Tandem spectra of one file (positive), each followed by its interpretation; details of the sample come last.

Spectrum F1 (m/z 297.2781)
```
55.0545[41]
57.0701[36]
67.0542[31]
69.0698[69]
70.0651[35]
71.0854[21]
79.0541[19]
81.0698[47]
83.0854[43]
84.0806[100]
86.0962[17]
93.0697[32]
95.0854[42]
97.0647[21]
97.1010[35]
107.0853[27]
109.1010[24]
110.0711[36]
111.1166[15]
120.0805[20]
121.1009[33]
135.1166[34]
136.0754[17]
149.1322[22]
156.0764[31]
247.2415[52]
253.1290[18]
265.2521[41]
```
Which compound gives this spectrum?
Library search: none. Formula: undetermined. Precursor loses CH4O to 265.2521. By mass alone: 111.1166 C8H15+, 109.1010 C8H13+, 97.1010 C7H13+, 97.0647 C6H9O+, 95.0854 C7H11+, 93.0697 C7H9+, 86.0962 C5H12N+, 84.0806 C5H10N+, 83.0854 C6H11+, 81.0698 C6H9+, 79.0541 C6H7+, 71.0854 C5H11+, 70.0651 C4H8N+, 69.0698 C5H9+, 67.0542 C5H7+, 57.0701 C4H9+, 55.0545 C4H7+. Often a marker: 86.0962 (leucine or isoleucine immonium), 84.0806 (lysine or pipecolate immonium), 70.0651 (proline immonium); isomers are possible. Retention time: 0.7 min.

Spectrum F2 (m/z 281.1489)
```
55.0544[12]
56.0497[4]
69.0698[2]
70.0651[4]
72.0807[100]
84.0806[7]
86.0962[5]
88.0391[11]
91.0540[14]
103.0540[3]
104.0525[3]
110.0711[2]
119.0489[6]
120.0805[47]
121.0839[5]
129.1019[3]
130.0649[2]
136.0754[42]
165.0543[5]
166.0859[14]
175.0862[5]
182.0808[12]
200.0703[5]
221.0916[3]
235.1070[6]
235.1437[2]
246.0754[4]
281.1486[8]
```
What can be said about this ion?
Likely Val-Tyr, CC(C)C(N)C(=O)NC(Cc1ccc(O)cc1)C(=O)O or a close isomer (C14H20N2O4, [M+H]+). Retention time: 0.7 min.
Chance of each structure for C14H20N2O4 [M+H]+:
Val-Tyr, CC(C)C(N)C(=O)NC(Cc1ccc(O)cc1)C(=O)O (23%)
CCCC(N)C(=O)NC(Cc1ccc(O)cc1)C(=O)O (5%)
none of these (72%)
Peak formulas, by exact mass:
55.0544 C4H7+
56.0497 C3H6N+
72.0807 C4H10N+
84.0806 C5H10N+
86.0962 C5H12N+
88.0391 C3H6NO2+
91.0540 C7H7+
119.0489 C8H7O+
120.0805 C8H10N+
136.0754 C8H10NO+
165.0543 C9H9O3+
166.0859 C9H12NO2+
175.0862 C10H11N2O+
182.0808 C9H12NO3+ loss of C5H9NO
200.0703 C12H10NO2+ loss of C2H11NO2
235.1070 C12H15N2O3+ loss of C2H6O
281.1486 C14H21N2O4+ (precursor)

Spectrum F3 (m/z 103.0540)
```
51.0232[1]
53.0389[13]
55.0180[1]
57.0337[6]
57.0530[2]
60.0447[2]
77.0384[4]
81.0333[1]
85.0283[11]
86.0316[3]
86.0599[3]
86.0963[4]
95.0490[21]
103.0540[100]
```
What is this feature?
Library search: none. Formula: undetermined. By mass alone: 77.0384 C6H5+, 53.0389 C4H5+, 51.0232 C4H3+. Retention time: 0.7 min.

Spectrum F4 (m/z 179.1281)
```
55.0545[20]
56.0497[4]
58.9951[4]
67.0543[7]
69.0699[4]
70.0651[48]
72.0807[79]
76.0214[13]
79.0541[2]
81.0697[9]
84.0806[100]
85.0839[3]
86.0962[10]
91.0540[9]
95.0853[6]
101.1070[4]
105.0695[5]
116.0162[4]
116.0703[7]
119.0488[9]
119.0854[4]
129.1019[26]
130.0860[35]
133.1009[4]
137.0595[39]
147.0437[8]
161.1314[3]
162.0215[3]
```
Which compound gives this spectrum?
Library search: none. Tentative formulas, best first: C9H15N4+ (62% of fragment height). By mass alone: 86.0962 C5H12N+, 84.0806 C5H10N+, 72.0807 C4H10N+, 70.0651 C4H8N+. Often a marker: 84.0806 (lysine or pipecolate immonium), 70.0651 (proline immonium); isomers are possible. Retention time: 0.7 min.

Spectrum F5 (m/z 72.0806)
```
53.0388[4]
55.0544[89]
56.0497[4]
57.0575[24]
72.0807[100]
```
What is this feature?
Ion formula C4H10N+; adduct and structure open. Retention time: 0.7 min.
Peak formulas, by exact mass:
55.0544 C4H7+ loss of NH3
56.0497 C3H6N+ loss of CH4
72.0807 C4H10N+ (precursor)

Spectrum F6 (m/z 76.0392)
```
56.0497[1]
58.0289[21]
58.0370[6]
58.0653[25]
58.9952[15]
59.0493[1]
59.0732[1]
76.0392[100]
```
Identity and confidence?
Ion formula C2H6NO2+; adduct and structure open. Retention time: 0.7 min.

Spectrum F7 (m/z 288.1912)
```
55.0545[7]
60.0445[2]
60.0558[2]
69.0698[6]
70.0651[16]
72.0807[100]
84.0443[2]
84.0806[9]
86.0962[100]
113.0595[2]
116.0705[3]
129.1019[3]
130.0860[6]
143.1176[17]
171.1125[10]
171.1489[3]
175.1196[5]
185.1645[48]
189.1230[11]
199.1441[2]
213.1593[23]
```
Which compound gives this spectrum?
[M+H]+ of C13H25N3O4; a weak lead is Ile-Val-Gly, CCC(C)C(N)C(=O)NC(C(=O)NCC(=O)O)C(C)C or something close to it. Retention time: 0.8 min.
Chance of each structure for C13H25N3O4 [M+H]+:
Ile-Val-Gly, CCC(C)C(N)C(=O)NC(C(=O)NCC(=O)O)C(C)C (43%)
Val-Ile-Gly, CCC(C)C(NC(=O)C(N)C(C)C)C(=O)NCC(=O)O (4%)
none of these (53%)
Peak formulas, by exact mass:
55.0545 C4H7+
69.0698 C5H9+
70.0651 C4H8N+
72.0807 C4H10N+
84.0806 C5H10N+
86.0962 C5H12N+
130.0860 C6H12NO2+
143.1176 C7H15N2O+
171.1125 C8H15N2O2+
185.1645 C10H21N2O+
189.1230 C8H17N2O3+ loss of C5H9NO
213.1593 C11H21N2O2+ loss of C2H5NO2

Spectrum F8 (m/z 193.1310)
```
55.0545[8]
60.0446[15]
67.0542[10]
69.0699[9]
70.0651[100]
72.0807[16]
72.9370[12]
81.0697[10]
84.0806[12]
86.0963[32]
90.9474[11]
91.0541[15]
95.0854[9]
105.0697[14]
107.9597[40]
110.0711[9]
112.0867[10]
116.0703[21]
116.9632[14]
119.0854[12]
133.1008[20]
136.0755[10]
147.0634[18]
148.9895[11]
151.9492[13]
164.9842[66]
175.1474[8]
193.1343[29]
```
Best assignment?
Ion formula C9H18N2NaO+; adduct and structure open. Another ion of the same compound would help confirm this. Retention time: 0.8 min.

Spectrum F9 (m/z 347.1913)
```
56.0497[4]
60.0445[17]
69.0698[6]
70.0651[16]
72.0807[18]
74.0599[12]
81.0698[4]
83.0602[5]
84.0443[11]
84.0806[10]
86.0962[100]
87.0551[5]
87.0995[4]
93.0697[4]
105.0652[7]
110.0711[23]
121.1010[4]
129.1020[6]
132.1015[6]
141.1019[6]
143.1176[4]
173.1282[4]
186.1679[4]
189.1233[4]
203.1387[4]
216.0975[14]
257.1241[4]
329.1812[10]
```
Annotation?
[M+H]+ of C14H26N4O6; a weak lead is Ser-Gln-Ile, CCC(C)C(NC(=O)C(CCC(N)=O)NC(=O)C(N)CO)C(=O)O or something close to it. Likely class: Carboxylic acids and derivatives. Retention time: 0.8 min.
Chance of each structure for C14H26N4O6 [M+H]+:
Ser-Gln-Ile, CCC(C)C(NC(=O)C(CCC(N)=O)NC(=O)C(N)CO)C(=O)O (13%)
Ser-Gln-Leu, CC(C)CC(NC(=O)C(CCC(N)=O)NC(=O)C(N)CO)C(=O)O (10%)
none of these (77%)
Peak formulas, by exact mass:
56.0497 C3H6N+
60.0445 C2H6NO+
69.0698 C5H9+
70.0651 C4H8N+
72.0807 C4H10N+
74.0599 C3H8NO+
83.0602 C4H7N2+
84.0443 C4H6NO+
84.0806 C5H10N+
86.0962 C5H12N+
87.0551 C3H7N2O+
105.0652 C3H9N2O2+
110.0711 C5H8N3+
129.1020 C6H13N2O+
132.1015 C6H14NO2+
141.1019 C7H13N2O+
143.1176 C7H15N2O+
189.1233 C8H17N2O3+
216.0975 C8H14N3O4+
329.1812 C14H25N4O5+ loss of H2O

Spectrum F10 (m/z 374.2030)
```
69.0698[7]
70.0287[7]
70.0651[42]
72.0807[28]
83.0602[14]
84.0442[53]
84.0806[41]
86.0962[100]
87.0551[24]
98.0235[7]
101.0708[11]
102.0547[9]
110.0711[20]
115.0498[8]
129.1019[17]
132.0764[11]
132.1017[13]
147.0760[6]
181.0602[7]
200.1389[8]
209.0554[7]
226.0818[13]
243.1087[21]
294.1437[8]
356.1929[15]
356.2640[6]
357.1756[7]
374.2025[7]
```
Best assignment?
[M+H]+ of C15H27N5O6; a weak lead is Asn-Gln-Ile, CCC(C)C(NC(=O)C(CCC(N)=O)NC(=O)C(N)CC(N)=O)C(=O)O or something close to it. Retention time: 0.9 min.
Chance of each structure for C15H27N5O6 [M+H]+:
Asn-Gln-Ile, CCC(C)C(NC(=O)C(CCC(N)=O)NC(=O)C(N)CC(N)=O)C(=O)O (35%)
Asn-Gln-Leu, CC(C)CC(NC(=O)C(CCC(N)=O)NC(=O)C(N)CC(N)=O)C(=O)O (6%)
none of these (59%)
Peak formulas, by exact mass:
69.0698 C5H9+
70.0287 C3H4NO+
70.0651 C4H8N+
72.0807 C4H10N+
83.0602 C4H7N2+
84.0442 C4H6NO+
84.0806 C5H10N+
86.0962 C5H12N+
87.0551 C3H7N2O+
98.0235 C4H4NO2+
101.0708 C4H9N2O+
102.0547 C4H8NO2+
110.0711 C5H8N3+
115.0498 C4H7N2O2+
129.1019 C6H13N2O+
132.0764 C4H10N3O2+
132.1017 C6H14NO2+
147.0760 C5H11N2O3+
181.0602 C8H9N2O3+
200.1389 C9H18N3O2+
226.0818 C9H12N3O4+
243.1087 C9H15N4O4+
294.1437 C14H20N3O4+ loss of CH8N2O2
356.1929 C15H26N5O5+ loss of H2O
357.1756 C15H25N4O6+ loss of NH3
374.2025 C15H28N5O6+ (precursor)

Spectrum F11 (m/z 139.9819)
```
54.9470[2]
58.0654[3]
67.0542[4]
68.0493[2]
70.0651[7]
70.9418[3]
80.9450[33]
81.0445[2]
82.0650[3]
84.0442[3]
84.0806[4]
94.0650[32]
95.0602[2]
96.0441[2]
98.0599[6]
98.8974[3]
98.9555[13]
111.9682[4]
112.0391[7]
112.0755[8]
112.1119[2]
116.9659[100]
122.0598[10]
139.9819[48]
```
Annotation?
Likely inorganic or metal-containing ion. Retention time: 0.9 min.

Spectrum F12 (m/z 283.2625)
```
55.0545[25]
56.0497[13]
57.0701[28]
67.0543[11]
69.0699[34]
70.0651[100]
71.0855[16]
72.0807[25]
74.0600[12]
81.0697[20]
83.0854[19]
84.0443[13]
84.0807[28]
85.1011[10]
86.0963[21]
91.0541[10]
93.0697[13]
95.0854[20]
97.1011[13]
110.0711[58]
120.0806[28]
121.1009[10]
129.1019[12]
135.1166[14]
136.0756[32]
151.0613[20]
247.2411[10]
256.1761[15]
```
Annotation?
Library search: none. Formula: undetermined. Precursor loses 2 H2O to 247.2411. By mass alone: 97.1011 C7H13+, 95.0854 C7H11+, 85.1011 C6H13+, 83.0854 C6H11+, 81.0697 C6H9+, 74.0600 C3H8NO+, 72.0807 C4H10N+, 71.0855 C5H11+, 70.0651 C4H8N+, 69.0699 C5H9+, 67.0543 C5H7+, 57.0701 C4H9+, 56.0497 C3H6N+, 55.0545 C4H7+. Often a marker: 70.0651 (proline immonium); isomers are possible. Retention time: 0.9 min.

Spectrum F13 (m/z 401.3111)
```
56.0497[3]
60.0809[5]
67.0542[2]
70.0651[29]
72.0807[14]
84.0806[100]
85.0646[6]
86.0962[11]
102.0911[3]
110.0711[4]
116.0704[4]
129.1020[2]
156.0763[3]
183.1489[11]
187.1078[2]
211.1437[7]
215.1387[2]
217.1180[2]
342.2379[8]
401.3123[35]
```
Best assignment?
Best ion formula, uncertain: C20H41N4O4+. Retention time: 1.0 min.
Peak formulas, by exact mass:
60.0809 C3H10N+
70.0651 C4H8N+
72.0807 C4H10N+
84.0806 C5H10N+
85.0646 C5H9O+
86.0962 C5H12N+
110.0711 C5H8N3+
183.1489 C10H19N2O+
211.1437 C11H19N2O2+
342.2379 C17H32N3O4+ loss of C3H9N
401.3123 C20H41N4O4+ (precursor)

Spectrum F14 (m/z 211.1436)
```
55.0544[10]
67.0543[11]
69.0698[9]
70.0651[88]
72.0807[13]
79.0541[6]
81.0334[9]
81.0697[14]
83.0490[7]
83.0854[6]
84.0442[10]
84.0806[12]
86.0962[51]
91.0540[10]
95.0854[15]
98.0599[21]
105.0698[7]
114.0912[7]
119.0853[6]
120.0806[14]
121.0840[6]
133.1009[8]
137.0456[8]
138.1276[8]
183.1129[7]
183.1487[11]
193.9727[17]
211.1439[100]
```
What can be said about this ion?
Likely Cyclo(proline-leucine), CC(C)CC1NC(=O)C2CCCN2C1=O or a close isomer (C11H18N2O2, [M+H]+). Retention time: 1.0 min.
Chance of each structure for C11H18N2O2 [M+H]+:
Cyclo(proline-leucine), CC(C)CC1NC(=O)C2CCCN2C1=O (35%)
none of these (65%)
Peak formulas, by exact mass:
55.0544 C4H7+
67.0543 C5H7+
69.0698 C5H9+
70.0651 C4H8N+
72.0807 C4H10N+
79.0541 C6H7+
81.0334 C5H5O+
81.0697 C6H9+
83.0490 C5H7O+
83.0854 C6H11+
84.0442 C4H6NO+
84.0806 C5H10N+
86.0962 C5H12N+
91.0540 C7H7+
95.0854 C7H11+
98.0599 C5H8NO+
105.0698 C8H9+
114.0912 C6H12NO+ loss of C5H7NO
119.0853 C9H11+ loss of C2H8N2O2
120.0806 C8H10N+ loss of C3H9NO2
133.1009 C10H13+ loss of CH6N2O2
138.1276 C9H16N+ loss of C2H3NO2
183.1129 C9H15N2O2+ loss of C2H4
183.1487 C10H19N2O+ loss of CO
211.1439 C11H19N2O2+ (precursor)

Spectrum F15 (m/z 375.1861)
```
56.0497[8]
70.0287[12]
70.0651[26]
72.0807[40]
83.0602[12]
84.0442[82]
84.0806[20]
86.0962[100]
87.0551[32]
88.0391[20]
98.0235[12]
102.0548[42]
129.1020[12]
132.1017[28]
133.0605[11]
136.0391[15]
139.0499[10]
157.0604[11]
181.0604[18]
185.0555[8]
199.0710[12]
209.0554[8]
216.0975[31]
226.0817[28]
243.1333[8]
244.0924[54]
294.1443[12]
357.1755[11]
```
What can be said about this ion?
[M+H]+ of C15H26N4O7; a weak lead is Asn-Glu-Ile, CCC(C)C(NC(=O)C(CCC(=O)O)NC(=O)C(N)CC(N)=O)C(=O)O or something close to it. Retention time: 1.0 min.
Chance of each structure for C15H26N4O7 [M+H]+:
Asn-Glu-Ile, CCC(C)C(NC(=O)C(CCC(=O)O)NC(=O)C(N)CC(N)=O)C(=O)O (34%)
Asn-Glu-Leu, CC(C)CC(NC(=O)C(CCC(=O)O)NC(=O)C(N)CC(N)=O)C(=O)O (3%)
none of these (63%)
Peak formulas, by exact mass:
56.0497 C3H6N+
70.0287 C3H4NO+
70.0651 C4H8N+
72.0807 C4H10N+
83.0602 C4H7N2+
84.0442 C4H6NO+
84.0806 C5H10N+
86.0962 C5H12N+
87.0551 C3H7N2O+
88.0391 C3H6NO2+
98.0235 C4H4NO2+
102.0548 C4H8NO2+
129.1020 C6H13N2O+
132.1017 C6H14NO2+
133.0605 C4H9N2O3+
136.0391 C7H6NO2+
139.0499 C6H7N2O2+
157.0604 C6H9N2O3+
181.0604 C8H9N2O3+
185.0555 C7H9N2O4+
199.0710 C8H11N2O4+
216.0975 C8H14N3O4+
226.0817 C9H12N3O4+
243.1333 C11H19N2O4+
244.0924 C9H14N3O5+
294.1443 C14H20N3O4+ loss of CH7NO3
357.1755 C15H25N4O6+ loss of H2O

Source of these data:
Sample origin: Mus musculus
Acquired on: Q Exactive
Study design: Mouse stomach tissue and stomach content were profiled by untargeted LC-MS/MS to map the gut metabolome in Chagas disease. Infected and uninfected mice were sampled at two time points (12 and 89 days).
Health: Chagas disease (infected)
Stomach position: left
Time: 89 days
Material: stomach tissue
Method: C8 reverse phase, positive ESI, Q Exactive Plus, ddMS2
Title: Mice GIMap Stomach Positive
MassIVE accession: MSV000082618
